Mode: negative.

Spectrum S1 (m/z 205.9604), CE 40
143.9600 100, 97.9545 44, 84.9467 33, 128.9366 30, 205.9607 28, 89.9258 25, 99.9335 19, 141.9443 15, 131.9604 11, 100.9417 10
Reads as inorganic or metal-containing ion. (p = 0.80). RT 9.4 min.

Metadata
Acquired on: Thermo Q Exactive HF-X Orbitrap
Sample metadata: run type: pooled QC; method: data-dependent MS/MS, negative mode; material: Brain; chromatography: HILIC; SeQuant ZIC- pHILIC (150 x 2.1mm,5um)
Data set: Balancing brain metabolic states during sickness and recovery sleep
